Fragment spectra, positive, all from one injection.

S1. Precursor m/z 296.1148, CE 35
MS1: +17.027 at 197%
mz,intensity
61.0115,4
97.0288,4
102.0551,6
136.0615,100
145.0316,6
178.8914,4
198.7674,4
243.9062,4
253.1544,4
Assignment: Fragments with one fitting formula: 102.0551 C4H8NO2+. Formula candidates: C11H22NO6S+ (70% of fragment height). RT 458 s.

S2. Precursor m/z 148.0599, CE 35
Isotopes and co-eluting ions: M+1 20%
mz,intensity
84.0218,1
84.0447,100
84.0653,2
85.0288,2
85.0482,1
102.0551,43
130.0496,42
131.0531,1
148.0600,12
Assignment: Precursor loses H2O to 130.0496, CH2O2 to 102.0551, CH2O2 + H2O to 84.0447. Fragments with one fitting formula: 130.0496 C5H8NO3+, 102.0551 C4H8NO2+, 84.0447 C4H6NO+. Possible markers: 84.0447 (glutamate or glutamine fragment). RT 469 s.

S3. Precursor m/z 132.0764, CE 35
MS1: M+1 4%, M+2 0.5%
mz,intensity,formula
86.0514,2,
87.0557,3,
90.0316,2,
90.0553,100,C3H8NO2+ (CH2N2 lost)
90.0760,1,
90.0813,1,
114.0661,3,
115.0504,1,
132.0765,96,C4H10N3O2+ precursor
Assignment: Likely Creatine, CN(CC(=O)O)C(=N)N (C4H9N3O2, [M+H]+). Likely class: Carboxylic acids and derivatives. Estimated probability 0.85. RT 466 s.
Ranked candidates for C4H9N3O2 [M+H]+: Creatine, CN(CC(=O)O)C(=N)N: 0.85; other: 0.15

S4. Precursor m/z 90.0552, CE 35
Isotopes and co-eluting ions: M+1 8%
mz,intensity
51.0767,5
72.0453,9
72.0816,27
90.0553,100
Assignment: The ion is C3H8NO2+. This scan alone may not settle the call. RT 461 s.

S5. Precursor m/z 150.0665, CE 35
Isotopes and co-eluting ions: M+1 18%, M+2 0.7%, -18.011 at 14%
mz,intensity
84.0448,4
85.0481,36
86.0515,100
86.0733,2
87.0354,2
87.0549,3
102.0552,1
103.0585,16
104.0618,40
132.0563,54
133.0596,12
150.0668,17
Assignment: The ion is C5H10NO4+. The selected precursor is its M+2 isotope peak. RT 463 s.

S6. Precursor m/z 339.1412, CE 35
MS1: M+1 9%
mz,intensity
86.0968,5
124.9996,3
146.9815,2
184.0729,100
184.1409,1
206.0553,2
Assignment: Formula candidates: C16H20N4NaO3+ (93% of fragment height). RT 484 s.

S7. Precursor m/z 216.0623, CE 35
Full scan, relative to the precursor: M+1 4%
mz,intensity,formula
62.0607,100,C2H8NO+
75.9742,7,
98.0606,9,C5H8NO+
98.9843,59,H4O4P+
138.0619,6,
155.0109,8,C3H8O5P+ (C2H7NO lost)
173.0207,57,C3H10O6P+ (C2H5N lost)
198.0524,14,C5H13NO5P+ (H2O lost)
Assignment: Likely glycerol-3-phosphoethanolamine, NCCOP(=O)(O)OCC(O)CO (C5H14NO6P, [M+H]+). Likely class: Glycerophospholipids. Estimated probability 0.87. RT 464 s.
Ranked candidates for C5H14NO6P [M+H]+: glycerol-3-phosphoethanolamine, NCCOP(=O)(O)OCC(O)CO: 0.87; other: 0.13

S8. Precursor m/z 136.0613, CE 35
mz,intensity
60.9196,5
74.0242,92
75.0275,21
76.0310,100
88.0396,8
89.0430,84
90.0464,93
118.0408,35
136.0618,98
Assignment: Tentative composition C5H6N5+. Possibly formed in the source. Some main peaks are unassigned, so the spectrum may be mixed. The spectrum may be mixed. RT 484 s.

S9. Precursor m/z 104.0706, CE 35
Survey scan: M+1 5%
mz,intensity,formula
50.0121,1,
57.0342,3,
58.0659,6,C3H8N+ (CH2O2 lost)
68.0500,2,
69.0341,21,C4H5O+ (H2O + NH3 lost)
75.9234,1,
81.9042,1,
86.0604,49,C4H8NO+ (H2O lost)
87.0242,2,
87.0444,100,C4H7O2+ (NH3 lost)
87.0667,2,
104.0707,30,C4H10NO2+ precursor
Assignment: Likely gamma-Aminobutyric acid, NCCCC(=O)O (C4H9NO2, [M+H]+). Estimated probability 0.75. RT 455 s.
Ranked candidates for C4H9NO2 [M+H]+: gamma-Aminobutyric acid, NCCCC(=O)O: 0.75; other: 0.25

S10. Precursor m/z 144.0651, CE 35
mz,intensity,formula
70.0656,4,
98.0321,1,
98.0378,1,
98.0603,100,C5H8NO+ (CH2O2 lost)
98.0860,2,
144.0652,62,C6H10NO3+ precursor
Assignment: The ion is C6H10NO3+. Estimated probability 1.00. RT 484 s.
Ranked candidates: Aminoadipate, NC(CCCC(=O)O)C(=O)O as [M+H-H2O]+: 0.30; hydroxyallysine, NC(CCC(O)C=O)C(=O)O as [M+H-H2O]+: 0.06; O=C1CCCC(C(=O)O)N1 as [M+H]+: 0.04; other: 0.60

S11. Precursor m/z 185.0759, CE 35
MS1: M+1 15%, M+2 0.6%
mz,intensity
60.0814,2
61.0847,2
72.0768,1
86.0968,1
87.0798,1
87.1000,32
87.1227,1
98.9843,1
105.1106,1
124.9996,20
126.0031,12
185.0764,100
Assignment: The ion is C5H15NO4P+. The selected precursor is its M+1 isotope peak. RT 472 s.

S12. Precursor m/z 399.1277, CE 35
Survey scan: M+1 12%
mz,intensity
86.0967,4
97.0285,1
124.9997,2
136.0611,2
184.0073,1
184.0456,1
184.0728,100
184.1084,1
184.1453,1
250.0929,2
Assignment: Formula candidates: C12H24N4O9P+ (100% of fragment height). RT 470 s.

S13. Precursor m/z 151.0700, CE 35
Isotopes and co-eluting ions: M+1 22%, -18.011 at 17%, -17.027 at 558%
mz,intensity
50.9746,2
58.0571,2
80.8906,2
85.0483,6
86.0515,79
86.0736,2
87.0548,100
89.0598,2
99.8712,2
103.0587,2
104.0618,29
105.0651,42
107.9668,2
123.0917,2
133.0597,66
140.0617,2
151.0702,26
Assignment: Precursor loses H2O to 133.0597, CH2O2 to 105.0651, CH2O2 + H2O to 87.0548. Fragments with one fitting formula: 105.0651 C3H9N2O2+, 87.0548 C3H7N2O+. RT 487 s.

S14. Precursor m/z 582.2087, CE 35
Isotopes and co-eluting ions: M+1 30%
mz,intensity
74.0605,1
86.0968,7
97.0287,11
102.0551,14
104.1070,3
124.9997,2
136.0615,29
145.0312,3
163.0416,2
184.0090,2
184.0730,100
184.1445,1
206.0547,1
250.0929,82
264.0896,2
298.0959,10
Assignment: Fragments with one fitting formula: 102.0551 C4H8NO2+, 86.0968 C5H12N+. Formula candidates: C32H33NNaO8+ (95% of fragment height). RT 488 s.

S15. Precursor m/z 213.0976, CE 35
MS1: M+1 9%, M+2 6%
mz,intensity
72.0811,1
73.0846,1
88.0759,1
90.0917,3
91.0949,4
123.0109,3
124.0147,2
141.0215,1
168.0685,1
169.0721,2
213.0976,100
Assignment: The ion is C7H18NO4S+. Likely class: Organic sulfonic acids and derivatives. The selected precursor is its M+1 isotope peak. Estimated probability 0.98. RT 455 s.

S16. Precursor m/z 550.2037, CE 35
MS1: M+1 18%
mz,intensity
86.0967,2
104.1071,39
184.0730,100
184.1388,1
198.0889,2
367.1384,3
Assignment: Fragments with one fitting formula: 104.1071 C5H14NO+. Possible markers: 104.1071 (choline). Formula candidates: C23H37NO12P+ (100% of fragment height); C28H33NNaO9+ (95% of fragment height). RT 478 s.

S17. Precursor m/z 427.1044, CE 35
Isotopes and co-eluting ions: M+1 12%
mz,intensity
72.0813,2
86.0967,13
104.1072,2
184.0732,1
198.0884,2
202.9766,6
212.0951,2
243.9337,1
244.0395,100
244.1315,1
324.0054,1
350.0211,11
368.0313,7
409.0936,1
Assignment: Fragments with one fitting formula: 86.0967 C5H12N+. Formula candidates: C22H20ClN2O5+ (97% of fragment height). RT 481 s.

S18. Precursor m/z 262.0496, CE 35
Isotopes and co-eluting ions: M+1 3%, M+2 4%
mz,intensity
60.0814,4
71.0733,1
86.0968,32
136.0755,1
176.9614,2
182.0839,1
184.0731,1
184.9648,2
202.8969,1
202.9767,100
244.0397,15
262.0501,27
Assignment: Precursor loses H2O to 244.0397, C3H9N to 202.9767. Fragments with one fitting formula: 86.0968 C5H12N+. Formula candidates: C11H13NNaO3S+ (88% of fragment height); C6H17NO6PS+ (88% of fragment height); C10H14Cl2N3O+ (85% of fragment height). RT 497 s.

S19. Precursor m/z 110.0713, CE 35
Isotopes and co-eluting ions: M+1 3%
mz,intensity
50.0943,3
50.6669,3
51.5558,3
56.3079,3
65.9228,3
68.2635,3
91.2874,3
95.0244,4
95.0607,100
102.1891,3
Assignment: Tentative composition C5H8N3+. RT 497 s.

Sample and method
Organism: Mus musculus
Acquired on: Thermo Q Exactive Orbitrap
Treatment: 13C-glucose infusion of dam for 3 hours
Genotype: wild type dam
Material: fetal brain
Time: embryonic day 10
Health: normal pregnancy (euglycemic)
Run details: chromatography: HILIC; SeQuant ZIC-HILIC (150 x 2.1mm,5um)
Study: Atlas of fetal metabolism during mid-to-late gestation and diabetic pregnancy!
